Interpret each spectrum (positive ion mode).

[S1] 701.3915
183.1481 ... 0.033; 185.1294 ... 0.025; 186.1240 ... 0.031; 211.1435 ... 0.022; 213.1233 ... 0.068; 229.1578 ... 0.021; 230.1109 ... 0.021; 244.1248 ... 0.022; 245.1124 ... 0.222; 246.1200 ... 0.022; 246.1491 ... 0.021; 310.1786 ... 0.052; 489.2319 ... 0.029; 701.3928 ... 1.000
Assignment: [M+Na]+ of C30H62O16; best candidate, uncertain: HO-PEG15-OH, OCCOCCOCCOCCOCCOCCOCCOCCOCCOCCOCCOCCOCCOCCOCCO. Likely class: Organooxygen compounds. Another ion of the same compound would help confirm this. Eluted at 3.4 min.

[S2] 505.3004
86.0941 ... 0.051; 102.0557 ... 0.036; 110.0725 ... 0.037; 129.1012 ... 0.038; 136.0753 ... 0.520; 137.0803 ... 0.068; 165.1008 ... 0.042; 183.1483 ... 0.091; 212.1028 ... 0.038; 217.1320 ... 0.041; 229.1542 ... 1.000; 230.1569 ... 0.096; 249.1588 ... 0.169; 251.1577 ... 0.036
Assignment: [M+H]+ of C26H40N4O6; a weak lead is CCC(C)C(NC(=O)C1CCCN1C(=O)C(NC(=O)C(N)Cc1ccc(O)cc1)C(C)CC)C(=O)O or something close to it. Eluted at 3.5 min.
Fragment ions: m/z 249.1588 C14H21N2O2+; m/z 229.1542 C11H21N2O3+; m/z 217.1320 C13H17N2O+; m/z 183.1483 C10H19N2O+; m/z 165.1008 C9H13N2O+; m/z 136.0753 C8H10NO+
Ranked candidates for C26H40N4O6 [M+H]+: CCC(C)C(NC(=O)C1CCCN1C(=O)C(NC(=O)C(N)Cc1ccc(O)cc1)C(C)CC)C(=O)O (0.38); CCC(C)C(NC(=O)C1CCCN1C(=O)C(CC(C)C)NC(=O)C(N)Cc1ccc(O)cc1)C(=O)O (in silico) (0.03); CCC(C)C(NC(=O)C(N)Cc1ccc(O)cc1)C(=O)N1CCCC1C(=O)NC(CC(C)C)C(=O)O (in silico) (0.03); other (0.56)

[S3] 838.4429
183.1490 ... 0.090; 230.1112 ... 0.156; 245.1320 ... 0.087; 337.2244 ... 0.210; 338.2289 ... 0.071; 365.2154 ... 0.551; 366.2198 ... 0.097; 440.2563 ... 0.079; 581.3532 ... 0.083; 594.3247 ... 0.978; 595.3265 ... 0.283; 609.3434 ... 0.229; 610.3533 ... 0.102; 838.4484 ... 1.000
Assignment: [M+H]+ of C41H59N9O10; a weak lead is CCC(C)C(NC(=O)C1CCCN1C(=O)CNC(=O)C1CCCN1C(=O)C(Cc1ccccc1)NC(=O)C1CCCN1)C(=O)N1CCCC1C(=O)NC(CC(N)=O)C(=O)O or something close to it. Likely class: Peptidomimetics. Eluted at 3.4 min.
Fragment ions: m/z 838.4484 precursor; m/z 183.1490 C10H19N2O+
Ranked candidates for C41H59N9O10 [M+H]+: CCC(C)C(NC(=O)C1CCCN1C(=O)CNC(=O)C1CCCN1C(=O)C(Cc1ccccc1)NC(=O)C1CCCN1)C(=O)N1CCCC1C(=O)NC(CC(N)=O)C(=O)O (0.51); CC(C)CC(NC(=O)C1CCCN1C(=O)CNC(=O)C1CCCN1C(=O)C(Cc1ccccc1)NC(=O)C1CCCN1)C(=O)N1CCCC1C(=O)NC(CC(N)=O)C(=O)O (in silico) (0.05); other (0.44)

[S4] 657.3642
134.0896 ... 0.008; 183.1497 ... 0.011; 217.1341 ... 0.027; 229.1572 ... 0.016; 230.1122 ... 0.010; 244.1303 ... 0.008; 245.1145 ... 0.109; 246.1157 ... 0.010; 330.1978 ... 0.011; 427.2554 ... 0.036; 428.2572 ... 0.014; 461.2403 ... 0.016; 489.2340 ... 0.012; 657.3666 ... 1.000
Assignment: [M+Na]+ of C28H58O15, probably HO-PEG14-OH, OCCOCCOCCOCCOCCOCCOCCOCCOCCOCCOCCOCCOCCOCCO. Another ion of the same compound would help confirm this. Eluted at 3.4 min.
Fragment ions: m/z 657.3666 precursor; m/z 427.2554 C19H39O10+ from *COCCOCCOCCOCCOCCOCCOCCOCCOCCO

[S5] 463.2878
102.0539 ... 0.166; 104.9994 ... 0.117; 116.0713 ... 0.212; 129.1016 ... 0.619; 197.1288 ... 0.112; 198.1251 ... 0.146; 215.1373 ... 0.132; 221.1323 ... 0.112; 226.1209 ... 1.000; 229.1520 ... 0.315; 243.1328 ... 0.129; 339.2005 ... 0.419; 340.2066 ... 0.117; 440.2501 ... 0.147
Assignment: By mass alone: 116.0713 C5H10NO2+, 102.0539 C4H8NO2+. Eluted at 3.5 min.

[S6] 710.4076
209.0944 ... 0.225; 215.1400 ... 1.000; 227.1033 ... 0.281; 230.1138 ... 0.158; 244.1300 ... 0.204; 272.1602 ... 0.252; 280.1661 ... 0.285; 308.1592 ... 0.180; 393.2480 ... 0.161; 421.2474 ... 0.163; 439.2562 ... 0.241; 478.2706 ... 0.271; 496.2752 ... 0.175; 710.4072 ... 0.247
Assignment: [M+H]+ of C33H55N7O10; a weak lead is CC(C)CC(NC(=O)C(NC(=O)C1CCCN1C(=O)C(N)CCC(=O)O)C(C)C)C(=O)NCC(=O)N1CCCC1C(=O)NC(C(=O)O)C(C)C or something close to it. Eluted at 3.4 min.
Fragment ions: m/z 710.4072 precursor; m/z 215.1400 C10H19N2O3+
Ranked candidates for C33H55N7O10 [M+H]+: CC(C)CC(NC(=O)C(NC(=O)C1CCCN1C(=O)C(N)CCC(=O)O)C(C)C)C(=O)NCC(=O)N1CCCC1C(=O)NC(C(=O)O)C(C)C (0.35); other (0.65)

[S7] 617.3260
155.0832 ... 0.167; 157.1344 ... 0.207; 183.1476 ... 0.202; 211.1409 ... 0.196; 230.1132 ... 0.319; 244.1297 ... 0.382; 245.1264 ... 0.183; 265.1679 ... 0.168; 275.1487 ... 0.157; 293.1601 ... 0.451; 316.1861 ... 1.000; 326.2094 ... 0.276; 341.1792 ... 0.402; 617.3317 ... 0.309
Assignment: Likely formula C30H44N6O8 ([M+H]+, ion C30H45N6O8+). This scan alone may not settle the call. Eluted at 3.5 min.
Fragment ions: m/z 617.3317 precursor; m/z 244.1297 C10H18N3O4+; m/z 230.1132 C9H16N3O4+; m/z 211.1409 C6H19N4O4+; m/z 157.1344 C8H17N2O+; m/z 155.0832 C7H11N2O2+

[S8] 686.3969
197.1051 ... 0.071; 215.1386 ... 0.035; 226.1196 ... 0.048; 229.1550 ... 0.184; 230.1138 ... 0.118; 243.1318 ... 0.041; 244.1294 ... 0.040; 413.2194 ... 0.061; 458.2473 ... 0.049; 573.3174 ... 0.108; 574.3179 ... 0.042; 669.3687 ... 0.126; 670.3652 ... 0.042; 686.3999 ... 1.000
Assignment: [M+H]+ of C33H51N9O7; a weak lead is CCC(C)C(NC(=O)C1CCCN1C(=O)C(Cc1ccccc1)NC(=O)C1CCCN1C(=O)CNC(=O)C(N)CCCNC(=N)N)C(=O)O or something close to it. Likely class: Polypeptides. Eluted at 3.4 min.
Fragment ions: m/z 686.3999 precursor; m/z 670.3652 C32H48N9O7+ loss of CH4; m/z 669.3687 C33H49N8O7+ loss of NH3; m/z 413.2194 C22H29N4O4+; m/z 229.1550 C11H21N2O3+; m/z 226.1196 C10H16N3O3+
Ranked candidates for C33H51N9O7 [M+H]+: CCC(C)C(NC(=O)C1CCCN1C(=O)C(Cc1ccccc1)NC(=O)C1CCCN1C(=O)CNC(=O)C(N)CCCNC(=N)N)C(=O)O (0.67); other (0.33)

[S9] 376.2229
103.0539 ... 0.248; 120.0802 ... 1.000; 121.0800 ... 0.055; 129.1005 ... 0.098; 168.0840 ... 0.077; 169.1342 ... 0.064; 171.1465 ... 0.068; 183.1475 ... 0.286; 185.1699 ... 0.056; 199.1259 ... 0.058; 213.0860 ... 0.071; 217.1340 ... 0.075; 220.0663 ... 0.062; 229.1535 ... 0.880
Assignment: Likely formula C20H29N3O4 ([M+H]+, ion C20H30N3O4+). Eluted at 3.4 min.
Fragment ions: m/z 229.1535 C11H21N2O3+; m/z 217.1340 C13H17N2O+; m/z 213.0860 C9H13N2O4+; m/z 183.1475 C10H19N2O+; m/z 169.1342 C9H17N2O+; m/z 129.1005 C6H13N2O+; m/z 120.0802 C8H10N+; m/z 103.0539 C8H7+
Ranked candidates for C20H29N3O4 [M+H]+: Phe-Pro-Ile, CCC(C)C(NC(=O)C1CCCN1C(=O)C(N)Cc1ccccc1)C(=O)O (0.19); CC(C)C(NC(=O)C1CCN(C(=O)C(N)Cc2ccccc2)CC1)C(=O)O (0.15); other (0.66)

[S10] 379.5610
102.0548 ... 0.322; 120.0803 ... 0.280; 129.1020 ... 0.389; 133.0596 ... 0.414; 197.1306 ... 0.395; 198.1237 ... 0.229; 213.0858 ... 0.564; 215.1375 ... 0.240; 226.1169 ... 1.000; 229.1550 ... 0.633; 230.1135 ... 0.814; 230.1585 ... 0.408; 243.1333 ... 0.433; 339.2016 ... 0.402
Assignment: By mass alone: 102.0548 C4H8NO2+. Eluted at 3.4 min.

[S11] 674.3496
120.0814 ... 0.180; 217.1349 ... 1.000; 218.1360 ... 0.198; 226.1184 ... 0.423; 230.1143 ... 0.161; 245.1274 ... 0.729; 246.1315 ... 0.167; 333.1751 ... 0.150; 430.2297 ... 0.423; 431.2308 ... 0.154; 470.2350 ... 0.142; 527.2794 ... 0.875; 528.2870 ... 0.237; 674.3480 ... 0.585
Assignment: [M+H]+ of C32H47N7O9; probably CC(C)C(NC(=O)C(CO)NC(=O)C(CCC(N)=O)NC(=O)C1CCCN1C(=O)C1CCCN1C(=O)C(N)Cc1ccccc1)C(=O)O or a near isomer. Eluted at 3.4 min.
Fragment ions: m/z 674.3480 precursor; m/z 245.1274 C14H17N2O2+; m/z 226.1184 C10H16N3O3+; m/z 217.1349 C13H17N2O+; m/z 120.0814 C8H10N+
Ranked candidates for C32H47N7O9 [M+H]+: CC(C)C(NC(=O)C(CO)NC(=O)C(CCC(N)=O)NC(=O)C1CCCN1C(=O)C1CCCN1C(=O)C(N)Cc1ccccc1)C(=O)O (0.71); other (0.29)

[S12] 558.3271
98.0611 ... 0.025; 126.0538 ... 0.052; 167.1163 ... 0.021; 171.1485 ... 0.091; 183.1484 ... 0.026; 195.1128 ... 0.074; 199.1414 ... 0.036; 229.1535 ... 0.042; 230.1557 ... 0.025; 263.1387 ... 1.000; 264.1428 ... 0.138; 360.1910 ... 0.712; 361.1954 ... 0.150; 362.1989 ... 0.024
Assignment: [M+H]+ of C29H43N5O6; probably CC(C)C(N)C(=O)NC(C(=O)N1CCCC1C(=O)N1CCCC1C(=O)NC(Cc1ccccc1)C(=O)O)C(C)C or a near isomer. Eluted at 3.5 min.
Fragment ions: m/z 263.1387 C14H19N2O3+; m/z 229.1535 C11H21N2O3+; m/z 195.1128 C10H15N2O2+; m/z 171.1485 C9H19N2O+; m/z 126.0538 C6H8NO2+
Ranked candidates for C29H43N5O6 [M+H]+: CC(C)C(N)C(=O)NC(C(=O)N1CCCC1C(=O)N1CCCC1C(=O)NC(Cc1ccccc1)C(=O)O)C(C)C (0.78); other (0.22)

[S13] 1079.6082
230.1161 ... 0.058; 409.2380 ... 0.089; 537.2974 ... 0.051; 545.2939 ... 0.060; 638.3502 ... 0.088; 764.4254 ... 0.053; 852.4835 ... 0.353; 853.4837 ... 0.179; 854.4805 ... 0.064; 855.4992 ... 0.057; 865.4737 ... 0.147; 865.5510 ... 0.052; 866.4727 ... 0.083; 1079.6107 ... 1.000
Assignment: Tentative composition C49H83N12O15+. Eluted at 3.5 min.

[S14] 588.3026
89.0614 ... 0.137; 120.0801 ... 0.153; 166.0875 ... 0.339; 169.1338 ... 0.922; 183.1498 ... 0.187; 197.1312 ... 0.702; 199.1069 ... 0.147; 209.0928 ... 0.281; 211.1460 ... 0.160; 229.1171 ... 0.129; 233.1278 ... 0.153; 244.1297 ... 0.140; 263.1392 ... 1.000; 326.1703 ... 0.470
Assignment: Likely formula C29H41N5O8 ([M+H]+, ion C29H42N5O8+). Eluted at 3.3 min.
Fragment ions: m/z 263.1392 C14H19N2O3+; m/z 244.1297 C10H18N3O4+; m/z 233.1278 C13H17N2O2+; m/z 229.1171 C10H17N2O4+; m/z 209.0928 C10H13N2O3+; m/z 199.1069 C9H15N2O3+; m/z 197.1312 C15H17+; m/z 183.1498 C10H19N2O+; m/z 169.1338 C9H17N2O+; m/z 166.0875 C9H12NO2+; m/z 120.0801 C8H10N+
Ranked candidates for C29H41N5O8 [M+H]+: CC(C)C(NC(=O)C1CCCN1)C(=O)NC(CCC(=O)O)C(=O)N1CCCC1C(=O)NC(Cc1ccccc1)C(=O)O (0.11); other (0.89)

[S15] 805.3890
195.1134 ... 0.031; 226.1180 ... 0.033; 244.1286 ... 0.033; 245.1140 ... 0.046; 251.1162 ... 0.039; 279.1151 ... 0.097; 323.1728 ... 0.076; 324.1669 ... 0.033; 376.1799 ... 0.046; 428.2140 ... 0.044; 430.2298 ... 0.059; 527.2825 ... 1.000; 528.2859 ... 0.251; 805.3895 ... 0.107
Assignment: Likely formula C37H56N8O10S ([M+H]+, ion C37H57N8O10S+). Eluted at 3.5 min.
Ranked candidates for C37H56N8O10S [M+H]+: CSCCC(N)C(=O)NC(Cc1ccccc1)C(=O)N1CCCC1C(=O)N1CCCC1C(=O)NC(CCC(N)=O)C(=O)NC(CO)C(=O)NC(C(=O)O)C(C)C (in silico) (0.21); other (0.79)

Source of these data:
Acquired on: maXis
Sample metadata: time: 0 h; setting: bioreactor; treatment: Leucochoic acid
Project: Bile Acid Bioreactor Samples
Tags: Bile Acids
MassIVE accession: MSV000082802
